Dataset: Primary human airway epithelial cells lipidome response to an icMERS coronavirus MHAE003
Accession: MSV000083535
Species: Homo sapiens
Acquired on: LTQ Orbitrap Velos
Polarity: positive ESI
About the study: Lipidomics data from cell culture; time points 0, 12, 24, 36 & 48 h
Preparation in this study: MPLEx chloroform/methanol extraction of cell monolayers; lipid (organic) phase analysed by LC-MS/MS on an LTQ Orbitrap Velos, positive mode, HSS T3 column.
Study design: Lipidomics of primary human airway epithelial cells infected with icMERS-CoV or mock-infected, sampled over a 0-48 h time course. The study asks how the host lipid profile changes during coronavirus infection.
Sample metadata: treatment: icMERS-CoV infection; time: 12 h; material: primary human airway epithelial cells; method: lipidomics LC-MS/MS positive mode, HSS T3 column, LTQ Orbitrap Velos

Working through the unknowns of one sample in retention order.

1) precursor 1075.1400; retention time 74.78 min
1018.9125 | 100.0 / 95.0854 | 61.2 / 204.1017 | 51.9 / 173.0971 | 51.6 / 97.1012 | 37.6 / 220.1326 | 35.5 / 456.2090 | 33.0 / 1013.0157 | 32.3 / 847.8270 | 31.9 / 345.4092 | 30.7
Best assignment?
Fragments with one fitting formula: 97.1012 C7H13+, 95.0854 C7H11+.

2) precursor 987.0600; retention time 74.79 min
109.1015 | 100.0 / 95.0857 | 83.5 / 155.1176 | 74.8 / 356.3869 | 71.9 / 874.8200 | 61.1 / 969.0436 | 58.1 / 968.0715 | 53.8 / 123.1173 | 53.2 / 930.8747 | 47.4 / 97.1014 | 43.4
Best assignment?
Fragments with one fitting formula: 123.1173 C9H15+, 109.1015 C8H13+, 97.1014 C7H13+, 95.0857 C7H11+.

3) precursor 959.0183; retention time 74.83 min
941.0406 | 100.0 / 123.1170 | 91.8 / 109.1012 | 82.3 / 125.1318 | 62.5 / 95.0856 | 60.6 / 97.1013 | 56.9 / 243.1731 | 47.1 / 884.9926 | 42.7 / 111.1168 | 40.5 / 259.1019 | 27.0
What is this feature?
Fragments with one fitting formula: 125.1318 C9H17+, 123.1170 C9H15+, 111.1168 C8H15+, 109.1012 C8H13+, 97.1013 C7H13+, 95.0856 C7H11+.

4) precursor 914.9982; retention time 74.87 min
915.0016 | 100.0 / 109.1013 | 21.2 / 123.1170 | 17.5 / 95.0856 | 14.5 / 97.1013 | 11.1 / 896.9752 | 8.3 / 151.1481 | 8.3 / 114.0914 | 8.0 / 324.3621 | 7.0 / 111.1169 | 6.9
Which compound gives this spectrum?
Fragments with one fitting formula: 151.1481 C11H19+, 123.1170 C9H15+, 111.1169 C8H15+, 109.1013 C8H13+, 97.1013 C7H13+, 95.0856 C7H11+.

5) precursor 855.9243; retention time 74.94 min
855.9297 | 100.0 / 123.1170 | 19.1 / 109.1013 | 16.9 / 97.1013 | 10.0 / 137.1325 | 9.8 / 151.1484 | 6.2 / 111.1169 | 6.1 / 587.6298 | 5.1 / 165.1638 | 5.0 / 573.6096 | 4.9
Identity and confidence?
Fragments with one fitting formula: 165.1638 C12H21+, 151.1484 C11H19+, 137.1325 C10H17+, 123.1170 C9H15+, 111.1169 C8H15+, 109.1013 C8H13+, 97.1013 C7H13+.

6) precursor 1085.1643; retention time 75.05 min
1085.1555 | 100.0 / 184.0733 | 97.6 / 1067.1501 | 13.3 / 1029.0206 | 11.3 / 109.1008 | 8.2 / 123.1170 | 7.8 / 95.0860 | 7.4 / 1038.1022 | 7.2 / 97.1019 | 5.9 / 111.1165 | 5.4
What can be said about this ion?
Fragments with one fitting formula: 123.1170 C9H15+, 111.1165 C8H15+, 109.1008 C8H13+, 97.1019 C7H13+, 95.0860 C7H11+.

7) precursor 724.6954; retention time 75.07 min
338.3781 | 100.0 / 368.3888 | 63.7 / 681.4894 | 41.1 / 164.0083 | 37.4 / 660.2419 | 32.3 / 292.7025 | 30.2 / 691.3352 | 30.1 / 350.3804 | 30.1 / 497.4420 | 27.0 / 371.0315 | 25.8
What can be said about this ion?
Ion formula probably C49H90NO2+.

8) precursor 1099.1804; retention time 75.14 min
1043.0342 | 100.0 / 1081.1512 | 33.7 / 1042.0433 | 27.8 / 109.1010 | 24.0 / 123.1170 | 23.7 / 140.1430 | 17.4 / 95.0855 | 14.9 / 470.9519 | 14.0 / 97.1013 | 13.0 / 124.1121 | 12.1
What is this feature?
Fragments with one fitting formula: 140.1430 C9H18N+, 124.1121 C8H14N+, 123.1170 C9H15+, 109.1010 C8H13+, 97.1013 C7H13+, 95.0855 C7H11+.

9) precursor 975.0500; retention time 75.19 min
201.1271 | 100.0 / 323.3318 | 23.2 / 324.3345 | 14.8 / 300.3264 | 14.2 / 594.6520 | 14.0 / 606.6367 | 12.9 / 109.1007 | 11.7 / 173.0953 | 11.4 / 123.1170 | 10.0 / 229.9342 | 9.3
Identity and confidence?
Fragments with one fitting formula: 123.1170 C9H15+, 109.1007 C8H13+.

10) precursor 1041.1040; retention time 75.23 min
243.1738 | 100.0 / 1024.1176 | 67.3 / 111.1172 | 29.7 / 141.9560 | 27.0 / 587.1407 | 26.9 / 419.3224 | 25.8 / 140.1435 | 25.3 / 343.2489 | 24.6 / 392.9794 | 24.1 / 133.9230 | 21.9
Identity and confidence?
Fragments with one fitting formula: 140.1435 C9H18N+, 111.1172 C8H15+.

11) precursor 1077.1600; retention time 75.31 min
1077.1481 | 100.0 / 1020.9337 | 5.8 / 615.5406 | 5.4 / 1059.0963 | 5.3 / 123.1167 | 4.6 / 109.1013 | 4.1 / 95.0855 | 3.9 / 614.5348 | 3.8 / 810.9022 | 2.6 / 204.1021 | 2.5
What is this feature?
Fragments with one fitting formula: 123.1167 C9H15+, 109.1013 C8H13+, 95.0855 C7H11+.

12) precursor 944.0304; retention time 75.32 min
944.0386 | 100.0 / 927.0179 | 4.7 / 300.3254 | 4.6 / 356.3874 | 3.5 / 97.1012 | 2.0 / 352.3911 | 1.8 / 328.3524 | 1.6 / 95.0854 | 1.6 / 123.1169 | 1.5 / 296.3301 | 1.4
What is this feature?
Fragments with one fitting formula: 123.1169 C9H15+, 97.1012 C7H13+, 95.0854 C7H11+.

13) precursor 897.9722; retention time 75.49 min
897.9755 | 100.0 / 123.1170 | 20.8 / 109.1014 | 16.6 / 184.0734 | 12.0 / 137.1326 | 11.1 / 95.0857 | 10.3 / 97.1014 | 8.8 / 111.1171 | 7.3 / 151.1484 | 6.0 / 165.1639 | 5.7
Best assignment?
Fragments with one fitting formula: 165.1639 C12H21+, 151.1484 C11H19+, 137.1326 C10H17+, 123.1170 C9H15+, 111.1171 C8H15+, 109.1014 C8H13+, 97.1014 C7H13+, 95.0857 C7H11+.

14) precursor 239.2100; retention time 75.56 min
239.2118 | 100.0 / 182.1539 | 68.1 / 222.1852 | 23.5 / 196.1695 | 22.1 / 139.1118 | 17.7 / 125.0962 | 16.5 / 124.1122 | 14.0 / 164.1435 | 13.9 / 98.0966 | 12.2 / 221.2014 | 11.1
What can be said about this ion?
Ion C14H27N2O+, likely [M+H]+ of C14H26N2O; structure open.
Assigned peaks: 239.2118 = C14H27N2O+ precursor; 222.1852 = C14H24NO+ loss of NH3; 221.2014 = C14H25N2+ loss of H2O; 196.1695 = C12H22NO+ loss of C2H5N; 182.1539 = C11H20NO+ loss of C3H7N; 164.1435 = C11H18N+ loss of C3H9NO; 139.1118 = C9H15O+; 125.0962 = C8H13O+; 124.1122 = C8H14N+; 98.0966 = C6H12N+

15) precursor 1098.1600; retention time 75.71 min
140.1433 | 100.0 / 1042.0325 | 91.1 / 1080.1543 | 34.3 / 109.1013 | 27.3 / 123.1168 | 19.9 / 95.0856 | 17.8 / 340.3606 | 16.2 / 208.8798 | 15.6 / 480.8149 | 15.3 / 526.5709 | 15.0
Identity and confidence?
Losses from the precursor: H2O to 1080.1543. Fragments with one fitting formula: 140.1433 C9H18N+, 123.1168 C9H15+, 109.1013 C8H13+, 95.0856 C7H11+.
